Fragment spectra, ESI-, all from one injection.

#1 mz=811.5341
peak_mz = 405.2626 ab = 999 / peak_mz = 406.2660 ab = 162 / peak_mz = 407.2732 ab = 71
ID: Best ion formula, uncertain: C48H75O10-. tR 280 s. Collision energy 30.

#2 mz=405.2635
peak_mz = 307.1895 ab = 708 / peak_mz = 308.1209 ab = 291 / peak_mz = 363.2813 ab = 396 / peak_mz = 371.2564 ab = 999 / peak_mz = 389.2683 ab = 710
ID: Ion formula C24H37O5-; adduct and structure open. This scan alone may not settle the call. tR 280 s. Collision energy 30.

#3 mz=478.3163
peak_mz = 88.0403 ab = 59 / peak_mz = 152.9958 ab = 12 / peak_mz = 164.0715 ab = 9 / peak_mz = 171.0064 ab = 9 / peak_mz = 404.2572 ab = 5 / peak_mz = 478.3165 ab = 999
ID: [M-H]- of C27H45NO6; a weak lead is Ala-CA, CC(NC(=O)CCC(C)C1CCC2C3C(O)CC4CC(O)CCC4(C)C3CC(O)C12C)C(=O)O or something close to it. Likely class: Steroids and steroid derivatives. tR 277 s. Collision energy 30.
Fragment ions: m/z 88.0403 C3H6NO2-; m/z 164.0715 C9H10NO2-; m/z 478.3165 precursor
Possible structures for C27H45NO6 [M-H]- (probability): Cholylsarcosine, CC(CCC(=O)N(C)CC(=O)O)C1CCC2C3C(O)CC4CC(O)CCC4(C)C3CC(O)C12C: 0.10; Ala-CA, CC(NC(=O)CCC(C)C1CCC2C3C(O)CC4CC(O)CCC4(C)C3CC(O)C12C)C(=O)O: 0.09; something else: 0.81

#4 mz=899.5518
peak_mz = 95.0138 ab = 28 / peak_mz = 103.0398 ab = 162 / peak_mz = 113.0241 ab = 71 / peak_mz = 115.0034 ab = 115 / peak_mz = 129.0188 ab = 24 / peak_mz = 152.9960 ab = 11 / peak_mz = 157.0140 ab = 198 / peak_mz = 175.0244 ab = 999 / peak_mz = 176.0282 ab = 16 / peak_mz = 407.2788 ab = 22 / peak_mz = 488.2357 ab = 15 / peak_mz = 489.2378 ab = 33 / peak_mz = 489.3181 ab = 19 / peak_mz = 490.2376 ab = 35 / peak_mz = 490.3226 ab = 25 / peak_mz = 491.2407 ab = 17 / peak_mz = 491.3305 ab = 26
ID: Unknown. tR 278 s. Collision energy 30.

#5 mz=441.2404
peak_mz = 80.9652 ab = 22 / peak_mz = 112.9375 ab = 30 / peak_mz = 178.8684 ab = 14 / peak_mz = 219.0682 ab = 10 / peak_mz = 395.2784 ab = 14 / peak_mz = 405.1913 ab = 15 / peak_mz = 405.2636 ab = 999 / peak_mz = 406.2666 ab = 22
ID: Ion C24H38ClO5-, likely [M+Cl]- of C24H38O5; structure open. tR 279 s. Collision energy 30.
Fragment ions: m/z 405.2636 C24H37O5- (HCl lost)
Possible structures for C24H38O5 [M+Cl]- (probability): 3-Dehydrocholic acid, CC(CCC(=O)O)C1CCC2C3C(O)CC4CC(=O)CCC4(C)C3CC(O)C12C: 0.20; something else: 0.80

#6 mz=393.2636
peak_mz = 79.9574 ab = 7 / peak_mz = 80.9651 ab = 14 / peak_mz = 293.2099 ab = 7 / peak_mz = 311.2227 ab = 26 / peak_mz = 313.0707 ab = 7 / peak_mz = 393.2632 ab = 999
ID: Best ion formula, uncertain: C23H37O5-. This scan alone may not settle the call. tR 279 s. Collision energy 30.

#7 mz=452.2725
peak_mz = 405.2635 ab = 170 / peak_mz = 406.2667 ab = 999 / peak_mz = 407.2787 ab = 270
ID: Ion formula C25H39O7-; adduct and structure open. The selected precursor is its M+1 isotope peak. tR 279 s. Collision energy 30.

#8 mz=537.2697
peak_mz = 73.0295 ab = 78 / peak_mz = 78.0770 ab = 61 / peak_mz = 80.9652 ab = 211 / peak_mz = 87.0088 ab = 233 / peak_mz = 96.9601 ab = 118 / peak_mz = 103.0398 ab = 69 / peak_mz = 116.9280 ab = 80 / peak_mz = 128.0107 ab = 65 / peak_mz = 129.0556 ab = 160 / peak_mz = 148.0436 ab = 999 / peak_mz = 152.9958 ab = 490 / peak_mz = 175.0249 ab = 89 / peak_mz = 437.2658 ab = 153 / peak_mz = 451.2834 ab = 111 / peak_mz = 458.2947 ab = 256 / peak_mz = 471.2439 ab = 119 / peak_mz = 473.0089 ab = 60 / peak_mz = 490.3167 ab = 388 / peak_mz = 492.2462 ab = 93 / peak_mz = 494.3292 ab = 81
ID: Unknown. tR 278 s. Collision energy 30.

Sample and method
Organism or sample type: Mus musculus
Instrument: Thermo Orbitrap Exploris 120
Preparation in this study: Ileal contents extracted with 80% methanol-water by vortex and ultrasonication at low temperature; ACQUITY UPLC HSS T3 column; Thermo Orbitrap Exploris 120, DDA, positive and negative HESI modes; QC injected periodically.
Treatment: saline control (gavage)
Strain: C57BL/6J
Material: ileal contents
Time: 8 weeks
Extract: 80% methanol-water
Dose: 0 mg/kg
Data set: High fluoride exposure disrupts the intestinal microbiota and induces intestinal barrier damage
